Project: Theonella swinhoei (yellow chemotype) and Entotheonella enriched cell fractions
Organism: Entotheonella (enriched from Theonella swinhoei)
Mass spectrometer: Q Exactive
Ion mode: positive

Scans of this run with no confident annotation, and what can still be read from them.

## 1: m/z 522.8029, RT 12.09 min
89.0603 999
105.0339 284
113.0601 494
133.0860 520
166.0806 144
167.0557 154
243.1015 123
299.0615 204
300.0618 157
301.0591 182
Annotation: By mass alone: 113.0601 C6H9O2+, 89.0603 C4H9O2+.

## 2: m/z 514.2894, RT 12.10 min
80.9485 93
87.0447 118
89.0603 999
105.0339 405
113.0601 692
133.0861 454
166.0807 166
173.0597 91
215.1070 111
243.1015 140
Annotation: By mass alone: 113.0601 C6H9O2+, 89.0603 C4H9O2+, 87.0447 C4H7O2+.

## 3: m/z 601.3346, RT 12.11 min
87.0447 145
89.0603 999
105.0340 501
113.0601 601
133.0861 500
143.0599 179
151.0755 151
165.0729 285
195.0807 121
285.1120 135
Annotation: By mass alone: 113.0601 C6H9O2+, 89.0603 C4H9O2+, 87.0447 C4H7O2+.

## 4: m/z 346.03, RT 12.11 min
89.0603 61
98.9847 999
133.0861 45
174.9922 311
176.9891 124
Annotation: By mass alone: 89.0603 C4H9O2+.

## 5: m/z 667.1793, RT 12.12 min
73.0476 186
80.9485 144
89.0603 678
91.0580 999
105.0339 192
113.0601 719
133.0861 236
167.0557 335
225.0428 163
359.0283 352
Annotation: By mass alone: 113.0601 C6H9O2+, 89.0603 C4H9O2+.

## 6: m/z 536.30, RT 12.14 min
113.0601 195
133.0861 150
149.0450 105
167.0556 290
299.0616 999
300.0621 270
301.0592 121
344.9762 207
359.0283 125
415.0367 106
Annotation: Reads as siloxane background ion. Estimated probability 0.95.

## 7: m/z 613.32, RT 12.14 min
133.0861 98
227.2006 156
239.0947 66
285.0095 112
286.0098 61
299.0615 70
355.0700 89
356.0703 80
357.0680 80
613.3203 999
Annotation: No annotation.

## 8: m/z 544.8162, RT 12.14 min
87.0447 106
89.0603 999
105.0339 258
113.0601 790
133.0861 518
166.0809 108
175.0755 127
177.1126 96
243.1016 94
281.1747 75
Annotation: By mass alone: 113.0601 C6H9O2+, 89.0603 C4H9O2+, 87.0447 C4H7O2+.

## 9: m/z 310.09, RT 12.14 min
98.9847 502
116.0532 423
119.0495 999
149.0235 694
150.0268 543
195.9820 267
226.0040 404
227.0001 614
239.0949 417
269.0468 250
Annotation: No annotation.

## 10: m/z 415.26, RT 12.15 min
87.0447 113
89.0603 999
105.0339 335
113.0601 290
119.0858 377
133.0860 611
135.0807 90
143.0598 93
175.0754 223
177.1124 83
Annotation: By mass alone: 135.0807 C9H11O+, 119.0858 C9H11+, 113.0601 C6H9O2+, 89.0603 C4H9O2+, 87.0447 C4H7O2+.

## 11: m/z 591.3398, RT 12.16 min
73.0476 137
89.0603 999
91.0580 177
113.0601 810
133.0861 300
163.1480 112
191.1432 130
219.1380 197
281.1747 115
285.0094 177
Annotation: Reads as siloxane background ion. A better scan would help confirm this. Estimated probability 0.93.

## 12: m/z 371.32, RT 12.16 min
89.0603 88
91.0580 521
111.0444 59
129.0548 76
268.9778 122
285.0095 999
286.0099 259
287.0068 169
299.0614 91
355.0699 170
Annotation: Reads as siloxane background ion. Estimated probability 0.95.

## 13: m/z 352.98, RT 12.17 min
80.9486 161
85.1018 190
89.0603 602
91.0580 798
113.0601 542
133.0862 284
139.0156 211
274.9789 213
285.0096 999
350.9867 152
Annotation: By mass alone: 113.0601 C6H9O2+, 89.0603 C4H9O2+, 85.1018 C6H13+.

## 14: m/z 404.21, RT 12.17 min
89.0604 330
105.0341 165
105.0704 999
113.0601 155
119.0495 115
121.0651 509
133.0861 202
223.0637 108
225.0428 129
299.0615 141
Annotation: By mass alone: 121.0651 C8H9O+, 113.0601 C6H9O2+, 105.0704 C8H9+, 89.0604 C4H9O2+. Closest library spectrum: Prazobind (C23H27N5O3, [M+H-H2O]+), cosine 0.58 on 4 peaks; too weak to name it.

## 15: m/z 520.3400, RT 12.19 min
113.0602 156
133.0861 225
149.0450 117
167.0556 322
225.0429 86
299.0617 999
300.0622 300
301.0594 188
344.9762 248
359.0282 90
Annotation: Reads as siloxane background ion. Estimated probability 0.95.

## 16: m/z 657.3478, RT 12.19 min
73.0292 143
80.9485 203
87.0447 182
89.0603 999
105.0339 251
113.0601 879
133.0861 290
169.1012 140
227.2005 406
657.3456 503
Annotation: By mass alone: 113.0601 C6H9O2+, 89.0603 C4H9O2+, 87.0447 C4H7O2+, 73.0292 C3H5O2+.

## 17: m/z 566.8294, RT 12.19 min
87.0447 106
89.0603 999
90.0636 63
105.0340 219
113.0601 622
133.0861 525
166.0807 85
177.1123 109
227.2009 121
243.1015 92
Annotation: By mass alone: 113.0601 C6H9O2+, 89.0603 C4H9O2+, 87.0447 C4H7O2+.

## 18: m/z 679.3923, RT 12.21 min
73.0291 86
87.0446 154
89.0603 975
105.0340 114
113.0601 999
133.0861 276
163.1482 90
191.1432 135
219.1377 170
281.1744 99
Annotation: By mass alone: 113.0601 C6H9O2+, 89.0603 C4H9O2+, 87.0446 C4H7O2+, 73.0291 C3H5O2+.

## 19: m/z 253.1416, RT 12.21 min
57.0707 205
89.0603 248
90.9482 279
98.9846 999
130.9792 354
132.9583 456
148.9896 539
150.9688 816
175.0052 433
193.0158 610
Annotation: By mass alone: 89.0603 C4H9O2+, 57.0707 C4H9+.

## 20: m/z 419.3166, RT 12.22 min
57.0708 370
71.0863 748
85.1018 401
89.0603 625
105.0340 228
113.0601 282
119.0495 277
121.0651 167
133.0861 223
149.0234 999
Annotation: By mass alone: 121.0651 C8H9O+, 113.0601 C6H9O2+, 89.0603 C4H9O2+, 85.1018 C6H13+, 71.0863 C5H11+. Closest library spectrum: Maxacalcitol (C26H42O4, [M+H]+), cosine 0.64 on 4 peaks; too weak to name it.

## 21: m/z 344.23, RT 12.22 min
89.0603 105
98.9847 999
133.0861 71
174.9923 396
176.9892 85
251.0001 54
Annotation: By mass alone: 89.0603 C4H9O2+.

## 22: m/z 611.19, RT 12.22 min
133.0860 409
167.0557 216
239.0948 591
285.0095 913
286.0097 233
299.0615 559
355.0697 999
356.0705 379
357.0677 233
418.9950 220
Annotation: Reads as siloxane background ion. Estimated probability 0.95.

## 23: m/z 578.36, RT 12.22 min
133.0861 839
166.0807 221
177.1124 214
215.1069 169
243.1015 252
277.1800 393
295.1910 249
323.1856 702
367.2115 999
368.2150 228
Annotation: Not annotated.

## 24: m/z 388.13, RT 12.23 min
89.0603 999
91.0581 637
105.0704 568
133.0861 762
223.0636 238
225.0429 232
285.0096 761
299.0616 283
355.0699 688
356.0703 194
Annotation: By mass alone: 105.0704 C8H9+, 89.0603 C4H9O2+.

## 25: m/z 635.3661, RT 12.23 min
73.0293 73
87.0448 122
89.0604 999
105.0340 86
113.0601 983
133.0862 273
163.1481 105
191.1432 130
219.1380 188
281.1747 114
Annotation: By mass alone: 113.0601 C6H9O2+, 89.0604 C4H9O2+, 87.0448 C4H7O2+, 73.0293 C3H5O2+.

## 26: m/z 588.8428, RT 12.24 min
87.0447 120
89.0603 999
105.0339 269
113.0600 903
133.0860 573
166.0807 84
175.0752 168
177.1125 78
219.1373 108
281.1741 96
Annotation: By mass alone: 113.0600 C6H9O2+, 89.0603 C4H9O2+, 87.0447 C4H7O2+.

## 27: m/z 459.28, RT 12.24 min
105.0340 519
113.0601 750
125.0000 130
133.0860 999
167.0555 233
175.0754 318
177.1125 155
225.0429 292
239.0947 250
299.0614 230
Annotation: By mass alone: 113.0601 C6H9O2+.

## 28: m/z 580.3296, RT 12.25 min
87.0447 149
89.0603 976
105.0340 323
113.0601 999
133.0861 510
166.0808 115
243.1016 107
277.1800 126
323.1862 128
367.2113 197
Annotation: By mass alone: 113.0601 C6H9O2+, 89.0603 C4H9O2+, 87.0447 C4H7O2+.

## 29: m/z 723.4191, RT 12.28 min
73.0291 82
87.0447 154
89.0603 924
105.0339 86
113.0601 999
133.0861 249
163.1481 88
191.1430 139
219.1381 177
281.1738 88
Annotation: By mass alone: 113.0601 C6H9O2+, 89.0603 C4H9O2+, 87.0447 C4H7O2+, 73.0291 C3H5O2+.

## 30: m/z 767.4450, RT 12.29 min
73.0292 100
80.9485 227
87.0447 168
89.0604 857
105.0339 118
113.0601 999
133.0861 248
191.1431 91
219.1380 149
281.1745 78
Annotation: By mass alone: 113.0601 C6H9O2+, 89.0604 C4H9O2+, 87.0447 C4H7O2+, 73.0292 C3H5O2+.

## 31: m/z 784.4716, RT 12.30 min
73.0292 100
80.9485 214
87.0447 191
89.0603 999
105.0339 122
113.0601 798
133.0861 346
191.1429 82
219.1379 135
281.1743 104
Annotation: By mass alone: 113.0601 C6H9O2+, 89.0603 C4H9O2+, 87.0447 C4H7O2+, 73.0292 C3H5O2+.

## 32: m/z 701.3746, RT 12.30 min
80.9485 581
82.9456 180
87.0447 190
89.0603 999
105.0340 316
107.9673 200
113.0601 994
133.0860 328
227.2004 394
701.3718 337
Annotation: By mass alone: 113.0601 C6H9O2+, 89.0603 C4H9O2+, 87.0447 C4H7O2+.

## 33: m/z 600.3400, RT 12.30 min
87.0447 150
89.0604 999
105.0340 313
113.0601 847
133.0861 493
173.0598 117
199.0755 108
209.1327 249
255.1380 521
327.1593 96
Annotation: By mass alone: 113.0601 C6H9O2+, 89.0604 C4H9O2+, 87.0447 C4H7O2+.

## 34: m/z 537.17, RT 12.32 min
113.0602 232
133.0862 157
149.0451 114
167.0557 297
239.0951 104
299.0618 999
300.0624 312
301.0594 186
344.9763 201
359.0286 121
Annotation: Reads as siloxane background ion. Estimated probability 0.95.
